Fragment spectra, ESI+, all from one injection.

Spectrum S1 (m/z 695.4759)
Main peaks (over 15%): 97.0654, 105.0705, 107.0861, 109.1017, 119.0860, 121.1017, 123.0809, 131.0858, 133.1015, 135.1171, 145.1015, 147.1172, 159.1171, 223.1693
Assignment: Fragments with one fitting formula: 159.1171 C12H15+, 147.1172 C11H15+, 145.1015 C11H13+, 133.1015 C10H13+, 131.0858 C10H11+, 123.0809 C8H11O+, 119.0860 C9H11+, 109.1017 C8H13+, 107.0861 C8H11+, 105.0705 C8H9+, 97.0654 C6H9O+. Formula candidates: C38H68N2O7P+ (score 0.21, explains 100%). Elutes at 15.6 min.

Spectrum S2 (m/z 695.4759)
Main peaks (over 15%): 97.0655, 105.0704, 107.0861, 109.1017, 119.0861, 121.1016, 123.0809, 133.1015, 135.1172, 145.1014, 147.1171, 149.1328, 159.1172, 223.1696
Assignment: Fragments with one fitting formula: 159.1172 C12H15+, 149.1328 C11H17+, 147.1171 C11H15+, 145.1014 C11H13+, 133.1015 C10H13+, 123.0809 C8H11O+, 119.0861 C9H11+, 109.1017 C8H13+, 107.0861 C8H11+, 105.0704 C8H9+, 97.0655 C6H9O+. Formula candidates: C38H68N2O7P+ (score 0.21, explains 100%). Elutes at 15.6 min.

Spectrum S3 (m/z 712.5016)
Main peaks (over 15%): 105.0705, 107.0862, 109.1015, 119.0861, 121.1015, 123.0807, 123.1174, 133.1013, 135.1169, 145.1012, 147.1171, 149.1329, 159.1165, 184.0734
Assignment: Fragments with one fitting formula: 149.1329 C11H17+, 147.1171 C11H15+, 145.1012 C11H13+, 133.1013 C10H13+, 123.1174 C9H15+, 123.0807 C8H11O+, 119.0861 C9H11+, 109.1015 C8H13+, 107.0862 C8H11+, 105.0705 C8H9+. Elutes at 15.6 min.

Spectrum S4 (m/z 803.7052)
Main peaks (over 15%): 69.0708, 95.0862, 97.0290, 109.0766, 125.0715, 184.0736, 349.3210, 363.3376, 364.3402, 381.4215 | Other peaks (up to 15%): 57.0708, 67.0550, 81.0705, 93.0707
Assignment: Fragments with one fitting formula: 125.0715 C6H9N2O+, 109.0766 C6H9N2+, 97.0290 C5H5O2+, 95.0862 C7H11+, 93.0707 C7H9+, 81.0705 C6H9+, 69.0708 C5H9+, 67.0550 C5H7+, 57.0708 C4H9+. Elutes at 15.6 min.

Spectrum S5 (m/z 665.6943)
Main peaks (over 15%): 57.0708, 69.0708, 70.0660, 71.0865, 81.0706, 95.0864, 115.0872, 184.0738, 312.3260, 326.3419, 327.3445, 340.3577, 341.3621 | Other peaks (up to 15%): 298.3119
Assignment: Fragments with one fitting formula: 115.0872 C5H11N2O+, 95.0864 C7H11+, 81.0706 C6H9+, 71.0865 C5H11+, 70.0660 C4H8N+, 69.0708 C5H9+, 57.0708 C4H9+. Elutes at 15.6 min.

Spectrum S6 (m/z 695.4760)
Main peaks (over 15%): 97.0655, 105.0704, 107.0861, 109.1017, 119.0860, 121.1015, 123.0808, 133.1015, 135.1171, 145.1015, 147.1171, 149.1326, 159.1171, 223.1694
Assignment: Fragments with one fitting formula: 159.1171 C12H15+, 149.1326 C11H17+, 147.1171 C11H15+, 145.1015 C11H13+, 133.1015 C10H13+, 123.0808 C8H11O+, 119.0860 C9H11+, 109.1017 C8H13+, 107.0861 C8H11+, 105.0704 C8H9+, 97.0655 C6H9O+. Elutes at 15.7 min.

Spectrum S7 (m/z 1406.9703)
Main peaks (over 15%): 97.0655 [C6H9O+], 105.0705 [C8H9+], 107.0861 [C8H11+], 109.1018 [C8H13+], 119.0859 [C9H11+], 121.1017, 123.0809 [C8H11O+], 131.0859 [C10H11+], 133.1014 [C10H13+], 135.1170, 145.1015 [C11H13+], 147.1171 [C11H15+], 159.1171 [C12H15+], 223.1693 [C14H23O2+]
Assignment: Likely formula C78H132O20 ([M+NH4]+, ion C78H136NO20+). (p = 0.83). Elutes at 15.7 min.
Possible structures for C78H132O20 [M+NH4]+ (probability): Swinholide A, COC1CC(C)OC(CCC(C)C(O)C(C)C2OC(=O)C=CC(C)=CCC(O)CC3C=CCC(CC(OC)C(C)C(O)CC(O)C(C)C(C(C)C(O)C(C)CCC4CC(OC)CC(C)O4)OC(=O)C=CC(C)=CCC(O)CC4C=CCC(CC(OC)C(C)C(O)CC(O)C2C)O4)O3)C1: 7%; COC1CC(C)OC(CCC(C)C(O)C(C)C(O)C(C)C2CC(O)C(C)C(OC)CC3CC=CC(CC(O)CC=C(C)C=CC(=O)OC(C(C)CCC4CC(OC)CC(C)O4)C(C)C(O)C(C)C(O)CC(O)C(C)C(OC)CC4CC=CC(CC(O)CC=C(C)C=CC(=O)O2)O4)O3)C1: 4%; none of these: 89%

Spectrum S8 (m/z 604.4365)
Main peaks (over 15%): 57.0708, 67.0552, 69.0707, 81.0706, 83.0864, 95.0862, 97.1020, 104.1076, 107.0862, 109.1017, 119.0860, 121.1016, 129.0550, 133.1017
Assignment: Fragments with one fitting formula: 133.1017 C10H13+, 129.0550 C6H9O3+, 119.0860 C9H11+, 109.1017 C8H13+, 107.0862 C8H11+, 104.1076 C5H14NO+, 97.1020 C7H13+, 95.0862 C7H11+, 83.0864 C6H11+, 81.0706 C6H9+, 69.0707 C5H9+, 67.0552 C5H7+. Formula candidates: C39H58NO4+ (score 0.50, explains 92%). Elutes at 15.7 min.

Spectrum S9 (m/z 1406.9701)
Main peaks (over 15%): 97.0654 [C6H9O+], 105.0704 [C8H9+], 107.0861 [C8H11+], 109.1017 [C8H13+], 119.0859 [C9H11+], 121.1016, 123.0808 [C8H11O+], 131.0859 [C10H11+], 133.1014 [C10H13+], 135.1174, 145.1013 [C11H13+], 147.1172 [C11H15+], 159.1169 [C12H15+], 223.1694 [C14H23O2+]
Assignment: Likely formula C78H132O20 ([M+NH4]+, ion C78H136NO20+). (p = 0.83). Elutes at 15.7 min.
Possible structures for C78H132O20 [M+NH4]+ (probability): Swinholide A, COC1CC(C)OC(CCC(C)C(O)C(C)C2OC(=O)C=CC(C)=CCC(O)CC3C=CCC(CC(OC)C(C)C(O)CC(O)C(C)C(C(C)C(O)C(C)CCC4CC(OC)CC(C)O4)OC(=O)C=CC(C)=CCC(O)CC4C=CCC(CC(OC)C(C)C(O)CC(O)C2C)O4)O3)C1: 7%; COC1CC(C)OC(CCC(C)C(O)C(C)C(O)C(C)C2CC(O)C(C)C(OC)CC3CC=CC(CC(O)CC=C(C)C=CC(=O)OC(C(C)CCC4CC(OC)CC(C)O4)C(C)C(O)C(C)C(O)CC(O)C(C)C(OC)CC4CC=CC(CC(O)CC=C(C)C=CC(=O)O2)O4)O3)C1: 4%; none of these: 89%

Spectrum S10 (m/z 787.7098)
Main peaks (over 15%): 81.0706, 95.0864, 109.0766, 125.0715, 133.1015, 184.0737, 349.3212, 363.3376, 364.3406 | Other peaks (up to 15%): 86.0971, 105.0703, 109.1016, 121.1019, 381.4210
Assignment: Fragments with one fitting formula: 133.1015 C10H13+, 125.0715 C6H9N2O+, 109.1016 C8H13+, 109.0766 C6H9N2+, 105.0703 C8H9+, 95.0864 C7H11+, 86.0971 C5H12N+, 81.0706 C6H9+. Elutes at 15.7 min.

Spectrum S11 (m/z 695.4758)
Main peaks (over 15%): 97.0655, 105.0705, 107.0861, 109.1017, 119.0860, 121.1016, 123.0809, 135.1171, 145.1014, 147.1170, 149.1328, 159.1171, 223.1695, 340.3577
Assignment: Fragments with one fitting formula: 159.1171 C12H15+, 149.1328 C11H17+, 147.1170 C11H15+, 145.1014 C11H13+, 123.0809 C8H11O+, 119.0860 C9H11+, 109.1017 C8H13+, 107.0861 C8H11+, 105.0705 C8H9+, 97.0655 C6H9O+. Formula candidates: C38H68N2O7P+ (score 0.18, explains 100%). Elutes at 15.7 min.

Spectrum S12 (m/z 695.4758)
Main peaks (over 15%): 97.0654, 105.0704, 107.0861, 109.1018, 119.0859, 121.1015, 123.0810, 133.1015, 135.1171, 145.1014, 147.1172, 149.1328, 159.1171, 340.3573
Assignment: Fragments with one fitting formula: 159.1171 C12H15+, 149.1328 C11H17+, 147.1172 C11H15+, 145.1014 C11H13+, 133.1015 C10H13+, 123.0810 C8H11O+, 119.0859 C9H11+, 109.1018 C8H13+, 107.0861 C8H11+, 105.0704 C8H9+, 97.0654 C6H9O+. Formula candidates: C38H68N2O7P+ (score 0.18, explains 100%). Elutes at 15.7 min.

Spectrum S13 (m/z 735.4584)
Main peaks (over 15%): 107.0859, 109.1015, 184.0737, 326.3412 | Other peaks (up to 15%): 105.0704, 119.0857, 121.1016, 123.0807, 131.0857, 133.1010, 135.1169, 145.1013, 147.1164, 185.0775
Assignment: Fragments with one fitting formula: 145.1013 C11H13+, 133.1010 C10H13+, 131.0857 C10H11+, 123.0807 C8H11O+, 119.0857 C9H11+, 109.1015 C8H13+, 107.0859 C8H11+, 105.0704 C8H9+. Elutes at 15.7 min.

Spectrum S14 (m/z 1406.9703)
Main peaks (over 15%): 97.0656 [C6H9O+], 105.0704 [C8H9+], 107.0861 [C8H11+], 109.1017 [C8H13+], 119.0859 [C9H11+], 121.1017, 123.0808 [C8H11O+], 125.0965 [C8H13O+], 133.1017 [C10H13+], 135.1172, 145.1015 [C11H13+], 147.1170 [C11H15+], 159.1172 [C12H15+], 223.1695 [C14H23O2+]
Assignment: Likely formula C78H132O20 ([M+NH4]+, ion C78H136NO20+). (p = 0.83). Elutes at 15.7 min.
Possible structures for C78H132O20 [M+NH4]+ (probability): Swinholide A, COC1CC(C)OC(CCC(C)C(O)C(C)C2OC(=O)C=CC(C)=CCC(O)CC3C=CCC(CC(OC)C(C)C(O)CC(O)C(C)C(C(C)C(O)C(C)CCC4CC(OC)CC(C)O4)OC(=O)C=CC(C)=CCC(O)CC4C=CCC(CC(OC)C(C)C(O)CC(O)C2C)O4)O3)C1: 7%; COC1CC(C)OC(CCC(C)C(O)C(C)C(O)C(C)C2CC(O)C(C)C(OC)CC3CC=CC(CC(O)CC=C(C)C=CC(=O)OC(C(C)CCC4CC(OC)CC(C)O4)C(C)C(O)C(C)C(O)CC(O)C(C)C(OC)CC4CC=CC(CC(O)CC=C(C)C=CC(=O)O2)O4)O3)C1: 4%; none of these: 89%

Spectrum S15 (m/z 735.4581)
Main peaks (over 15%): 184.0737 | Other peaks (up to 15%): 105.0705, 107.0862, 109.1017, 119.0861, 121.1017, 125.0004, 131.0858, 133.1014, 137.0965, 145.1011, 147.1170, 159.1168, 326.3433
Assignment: Fragments with one fitting formula: 159.1168 C12H15+, 147.1170 C11H15+, 145.1011 C11H13+, 137.0965 C9H13O+, 133.1014 C10H13+, 131.0858 C10H11+, 119.0861 C9H11+, 109.1017 C8H13+, 107.0862 C8H11+, 105.0705 C8H9+. Elutes at 15.7 min.

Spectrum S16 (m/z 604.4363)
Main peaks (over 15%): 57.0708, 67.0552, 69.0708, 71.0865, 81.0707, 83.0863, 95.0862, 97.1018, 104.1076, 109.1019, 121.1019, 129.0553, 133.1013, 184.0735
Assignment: Formula candidates: C39H58NO4+ (score 0.66, explains 100%). Under C39H58NO4+: fragment formulas: 133.1013 C10H13+, 129.0553 C6H9O3+, 109.1019 C8H13+, 104.1076 C5H14NO+, 97.1018 C7H13+, 95.0862 C7H11+, 83.0863 C6H11+, 81.0707 C6H9+, 71.0865 C5H11+, 69.0708 C5H9+, 67.0552 C5H7+, 57.0708 C4H9+. Elutes at 15.7 min.

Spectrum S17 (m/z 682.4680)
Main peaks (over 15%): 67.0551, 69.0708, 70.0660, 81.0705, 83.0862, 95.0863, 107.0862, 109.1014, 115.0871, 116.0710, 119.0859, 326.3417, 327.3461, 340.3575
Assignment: Fragments with one fitting formula: 119.0859 C9H11+, 116.0710 C5H10NO2+, 115.0871 C5H11N2O+, 109.1014 C8H13+, 107.0862 C8H11+, 95.0863 C7H11+, 83.0862 C6H11+, 81.0705 C6H9+, 70.0660 C4H8N+, 69.0708 C5H9+, 67.0551 C5H7+. Elutes at 15.7 min.

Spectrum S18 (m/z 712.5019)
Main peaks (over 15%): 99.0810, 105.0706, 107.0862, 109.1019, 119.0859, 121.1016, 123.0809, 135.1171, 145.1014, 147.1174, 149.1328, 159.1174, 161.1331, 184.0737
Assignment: Fragments with one fitting formula: 161.1331 C12H17+, 159.1174 C12H15+, 149.1328 C11H17+, 147.1174 C11H15+, 145.1014 C11H13+, 123.0809 C8H11O+, 119.0859 C9H11+, 109.1019 C8H13+, 107.0862 C8H11+, 105.0706 C8H9+, 99.0810 C6H11O+. Elutes at 15.7 min.

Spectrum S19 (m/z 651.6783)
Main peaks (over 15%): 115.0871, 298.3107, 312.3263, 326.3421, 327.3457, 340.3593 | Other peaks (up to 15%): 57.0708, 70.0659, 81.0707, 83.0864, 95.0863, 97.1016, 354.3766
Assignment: The ion at 326.3421 would be the monomer if this is a proton-bound dimer. Fragments with one fitting formula: 115.0871 C5H11N2O+, 97.1016 C7H13+, 81.0707 C6H9+, 70.0659 C4H8N+. Elutes at 15.7 min.

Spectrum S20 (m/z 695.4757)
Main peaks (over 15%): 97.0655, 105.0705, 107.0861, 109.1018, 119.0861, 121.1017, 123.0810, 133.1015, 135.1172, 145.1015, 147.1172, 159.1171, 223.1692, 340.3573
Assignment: Fragments with one fitting formula: 159.1171 C12H15+, 147.1172 C11H15+, 145.1015 C11H13+, 133.1015 C10H13+, 123.0810 C8H11O+, 119.0861 C9H11+, 109.1018 C8H13+, 107.0861 C8H11+, 105.0705 C8H9+, 97.0655 C6H9O+. Formula candidates: C38H68N2O7P+ (score 0.20, explains 100%). Elutes at 15.7 min.

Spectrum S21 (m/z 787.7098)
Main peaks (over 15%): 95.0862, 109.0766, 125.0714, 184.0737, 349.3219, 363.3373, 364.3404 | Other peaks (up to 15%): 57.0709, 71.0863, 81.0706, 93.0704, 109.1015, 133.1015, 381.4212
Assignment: Fragments with one fitting formula: 133.1015 C10H13+, 125.0714 C6H9N2O+, 109.1015 C8H13+, 109.0766 C6H9N2+, 95.0862 C7H11+, 93.0704 C7H9+, 81.0706 C6H9+, 71.0863 C5H11+. Elutes at 15.7 min.

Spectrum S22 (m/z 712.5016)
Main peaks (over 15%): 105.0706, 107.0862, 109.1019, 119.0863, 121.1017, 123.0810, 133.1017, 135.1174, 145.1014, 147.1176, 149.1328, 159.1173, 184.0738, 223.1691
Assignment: Fragments with one fitting formula: 159.1173 C12H15+, 149.1328 C11H17+, 147.1176 C11H15+, 145.1014 C11H13+, 133.1017 C10H13+, 123.0810 C8H11O+, 119.0863 C9H11+, 109.1019 C8H13+, 107.0862 C8H11+, 105.0706 C8H9+. Elutes at 15.7 min.

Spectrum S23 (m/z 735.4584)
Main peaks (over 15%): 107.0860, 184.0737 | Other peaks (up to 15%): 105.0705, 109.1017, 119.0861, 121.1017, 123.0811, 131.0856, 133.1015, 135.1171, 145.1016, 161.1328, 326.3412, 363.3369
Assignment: Fragments with one fitting formula: 161.1328 C12H17+, 145.1016 C11H13+, 133.1015 C10H13+, 131.0856 C10H11+, 123.0811 C8H11O+, 119.0861 C9H11+, 109.1017 C8H13+, 107.0860 C8H11+, 105.0705 C8H9+. Elutes at 15.8 min.

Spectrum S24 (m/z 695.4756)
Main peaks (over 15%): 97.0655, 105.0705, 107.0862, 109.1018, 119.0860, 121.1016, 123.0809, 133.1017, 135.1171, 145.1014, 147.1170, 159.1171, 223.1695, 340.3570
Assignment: Fragments with one fitting formula: 159.1171 C12H15+, 147.1170 C11H15+, 145.1014 C11H13+, 133.1017 C10H13+, 123.0809 C8H11O+, 119.0860 C9H11+, 109.1018 C8H13+, 107.0862 C8H11+, 105.0705 C8H9+, 97.0655 C6H9O+. Elutes at 15.8 min.

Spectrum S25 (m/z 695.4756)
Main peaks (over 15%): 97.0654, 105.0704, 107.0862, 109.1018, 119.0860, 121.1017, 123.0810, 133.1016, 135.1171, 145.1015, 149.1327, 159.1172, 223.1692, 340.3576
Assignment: Fragments with one fitting formula: 159.1172 C12H15+, 149.1327 C11H17+, 145.1015 C11H13+, 133.1016 C10H13+, 123.0810 C8H11O+, 119.0860 C9H11+, 109.1018 C8H13+, 107.0862 C8H11+, 105.0704 C8H9+, 97.0654 C6H9O+. Formula candidates: C38H68N2O7P+ (score 0.20, explains 100%). Elutes at 15.8 min.

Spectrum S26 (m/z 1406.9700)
Main peaks (over 15%): 97.0654 [C6H9O+], 105.0705 [C8H9+], 107.0860 [C8H11+], 109.1018 [C8H13+], 119.0859 [C9H11+], 121.1017, 123.0808 [C8H11O+], 131.0858 [C10H11+], 133.1015 [C10H13+], 135.1172, 145.1014 [C11H13+], 147.1172 [C11H15+], 159.1171 [C12H15+], 223.1694 [C14H23O2+]
Assignment: Likely formula C78H132O20 ([M+NH4]+, ion C78H136NO20+). (p = 0.83). Elutes at 15.8 min.
Possible structures for C78H132O20 [M+NH4]+ (probability): Swinholide A, COC1CC(C)OC(CCC(C)C(O)C(C)C2OC(=O)C=CC(C)=CCC(O)CC3C=CCC(CC(OC)C(C)C(O)CC(O)C(C)C(C(C)C(O)C(C)CCC4CC(OC)CC(C)O4)OC(=O)C=CC(C)=CCC(O)CC4C=CCC(CC(OC)C(C)C(O)CC(O)C2C)O4)O3)C1: 7%; COC1CC(C)OC(CCC(C)C(O)C(C)C(O)C(C)C2CC(O)C(C)C(OC)CC3CC=CC(CC(O)CC=C(C)C=CC(=O)OC(C(C)CCC4CC(OC)CC(C)O4)C(C)C(O)C(C)C(O)CC(O)C(C)C(OC)CC4CC=CC(CC(O)CC=C(C)C=CC(=O)O2)O4)O3)C1: 4%; none of these: 89%

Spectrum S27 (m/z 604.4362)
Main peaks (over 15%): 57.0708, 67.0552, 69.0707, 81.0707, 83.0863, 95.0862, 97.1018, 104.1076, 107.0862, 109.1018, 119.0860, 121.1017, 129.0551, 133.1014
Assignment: Formula candidates: C39H58NO4+ (score 0.59, explains 96%). Under C39H58NO4+: assigned ions: 133.1014 C10H13+, 129.0551 C6H9O3+, 119.0860 C9H11+, 109.1018 C8H13+, 107.0862 C8H11+, 104.1076 C5H14NO+, 97.1018 C7H13+, 95.0862 C7H11+, 83.0863 C6H11+, 81.0707 C6H9+, 69.0707 C5H9+, 67.0552 C5H7+, 57.0708 C4H9+. Elutes at 15.8 min.

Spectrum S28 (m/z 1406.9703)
Main peaks (over 15%): 97.0655 [C6H9O+], 105.0705 [C8H9+], 107.0862 [C8H11+], 109.1017 [C8H13+], 119.0859 [C9H11+], 121.1017, 123.0810 [C8H11O+], 133.1013 [C10H13+], 135.1172, 145.1015 [C11H13+], 147.1173 [C11H15+], 159.1172 [C12H15+], 161.1328 [C12H17+], 223.1694 [C14H23O2+]
Assignment: Likely formula C78H132O20 ([M+NH4]+, ion C78H136NO20+). (p = 0.83). Elutes at 15.8 min.
Possible structures for C78H132O20 [M+NH4]+ (probability): Swinholide A, COC1CC(C)OC(CCC(C)C(O)C(C)C2OC(=O)C=CC(C)=CCC(O)CC3C=CCC(CC(OC)C(C)C(O)CC(O)C(C)C(C(C)C(O)C(C)CCC4CC(OC)CC(C)O4)OC(=O)C=CC(C)=CCC(O)CC4C=CCC(CC(OC)C(C)C(O)CC(O)C2C)O4)O3)C1: 7%; COC1CC(C)OC(CCC(C)C(O)C(C)C(O)C(C)C2CC(O)C(C)C(OC)CC3CC=CC(CC(O)CC=C(C)C=CC(=O)OC(C(C)CCC4CC(OC)CC(C)O4)C(C)C(O)C(C)C(O)CC(O)C(C)C(OC)CC4CC=CC(CC(O)CC=C(C)C=CC(=O)O2)O4)O3)C1: 4%; none of these: 89%

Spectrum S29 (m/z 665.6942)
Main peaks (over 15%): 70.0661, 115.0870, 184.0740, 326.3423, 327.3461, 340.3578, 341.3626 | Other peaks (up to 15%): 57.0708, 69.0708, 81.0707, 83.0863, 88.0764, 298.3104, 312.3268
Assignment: Fragments with one fitting formula: 115.0870 C5H11N2O+, 88.0764 C4H10NO+, 83.0863 C6H11+, 81.0707 C6H9+, 70.0661 C4H8N+, 69.0708 C5H9+, 57.0708 C4H9+. Elutes at 15.8 min.

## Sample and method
Organism or sample type: Theonella swinhoei
Mass spectrometer: Q Exactive
Preparation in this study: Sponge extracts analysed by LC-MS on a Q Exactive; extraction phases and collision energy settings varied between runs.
Extract: 1-phase extraction
Project: Theonella swinhoei (white chemotype)
